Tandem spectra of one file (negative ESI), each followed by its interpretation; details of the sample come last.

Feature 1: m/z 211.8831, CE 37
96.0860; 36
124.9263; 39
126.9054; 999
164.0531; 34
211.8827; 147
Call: Likely inorganic or metal-containing ion. Estimated probability 0.65. It comes off at 881 s.

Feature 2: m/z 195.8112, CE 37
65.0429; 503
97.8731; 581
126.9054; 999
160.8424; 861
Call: Likely inorganic or metal-containing ion. Estimated probability 0.65. It comes off at 883 s.

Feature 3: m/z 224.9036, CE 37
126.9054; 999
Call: Likely inorganic or metal-containing ion. Estimated probability 0.65. It comes off at 887 s.

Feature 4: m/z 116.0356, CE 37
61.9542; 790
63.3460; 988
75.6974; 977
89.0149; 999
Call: Ion formula probably C4H6NO3-. This scan alone may not settle the call. Some main peaks are unassigned, so the spectrum may be mixed. The spectrum may be mixed. It comes off at 912 s.

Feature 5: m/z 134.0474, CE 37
50.3805; 41
57.2267; 46
60.1287; 38
94.6063; 44
107.0368; 281 C4H3N4-
114.8406; 47
134.0477; 999 C5H4N5- (precursor)
Call: [M-H]- of C5H5N5; best candidate, uncertain: Adenine, Nc1nc[nH]c2ncnc1-2. This scan alone may not settle the call. Estimated probability 0.56. It comes off at 930 s.
Possible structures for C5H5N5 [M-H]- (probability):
  56% Adenine, Nc1nc[nH]c2ncnc1-2
  12% 1H-Pyrazolo[3,4-d]pyrimidin-4-amine, Nc1ncnc2[nH]ncc12
  32% other

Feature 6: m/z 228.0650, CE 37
78.9593; 999 O3P-
82.9212; 669
168.0434; 931 C4H11NO4P-
202.9189; 683
Call: Ion formula probably C6H15NO6P-. Estimated probability 0.83. It comes off at 942 s.

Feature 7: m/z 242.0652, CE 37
53.1073; 41
61.1214; 42
62.7259; 43
70.2836; 39
102.0563; 999 C4H8NO2-
113.2437; 43
170.0441; 272 C5H9NNaO4-
174.0764; 328
208.4745; 41
238.4908; 48
Call: C8H13NNaO6-; most likely C7H13NO4 as [M-H+HCOONa]-. No structure assigned. This ion alone may not settle the call. Estimated probability 0.92. It comes off at 974 s.

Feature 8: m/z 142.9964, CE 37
60.1549; 87
62.8130; 78
72.6282; 116
75.0089; 999 C2H3O3-
103.5324; 74
108.3974; 82
128.4079; 77
Call: [M-H+HCOONa]- of C2H4O3; best candidate, uncertain: Glycolic acid, O=C(O)CO. This ion alone may not settle the call. Estimated probability 0.57. It comes off at 990 s.

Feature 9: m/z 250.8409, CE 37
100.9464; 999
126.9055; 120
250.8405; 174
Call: Likely inorganic or metal-containing ion. Estimated probability 0.65. It comes off at 1002 s.

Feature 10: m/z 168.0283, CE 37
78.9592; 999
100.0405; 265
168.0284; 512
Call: The ion is C5H7NNaO4-. This ion alone may not settle the call. Some main peaks are unassigned, so the spectrum may be mixed. The spectrum may be mixed. It comes off at 1012 s.

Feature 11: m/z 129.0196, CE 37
74.0179; 529
78.9510; 428
85.0296; 999 C4H5O2-
Call: C5H5O4-; most likely C5H6O4 as [M-H]-. No structure assigned. Estimated probability 0.84. The spectrum may be mixed. It comes off at 1034 s.
Possible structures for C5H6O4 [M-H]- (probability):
  30% Itaconic acid, C=C(CC(=O)O)C(=O)O
  8% Citraconic acid, CC(=CC(=O)O)C(=O)O
  62% other

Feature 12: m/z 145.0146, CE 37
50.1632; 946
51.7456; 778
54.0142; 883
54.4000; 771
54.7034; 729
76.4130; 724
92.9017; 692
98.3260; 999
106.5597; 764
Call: Ion formula probably C5H5O5-. This scan alone may not settle the call. Some main peaks are unassigned, so the spectrum may be mixed. It comes off at 1035 s.

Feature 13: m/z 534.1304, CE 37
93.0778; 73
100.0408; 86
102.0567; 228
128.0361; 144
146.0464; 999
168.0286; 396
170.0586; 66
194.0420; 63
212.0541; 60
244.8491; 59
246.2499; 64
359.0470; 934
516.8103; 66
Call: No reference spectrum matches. Formula: undetermined. It comes off at 1043 s.

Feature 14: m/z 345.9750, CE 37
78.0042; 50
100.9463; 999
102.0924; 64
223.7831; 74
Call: Likely inorganic or metal-containing ion. Estimated probability 0.65. It comes off at 1046 s.

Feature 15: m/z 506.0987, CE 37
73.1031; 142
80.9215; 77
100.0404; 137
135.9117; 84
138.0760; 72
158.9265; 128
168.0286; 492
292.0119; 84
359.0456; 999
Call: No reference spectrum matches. Formula: undetermined. It comes off at 1049 s.

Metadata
Species: Mus musculus
Mass spectrometer: Thermo Q Exactive Plus Orbitrap
Run details: material: primary hepatocytes; treatment: 5 mM glutamine resupply after glutamine-free medium; genotype: wild type; time: 60 min after glutamine; chromatography: Other; HILICpak VT50 2D column (150 mm x 2.0 mm, 5 µm particle size, Shodex, Japan)
Study: GLS2KO vs WT mouse hepatocytes
Repository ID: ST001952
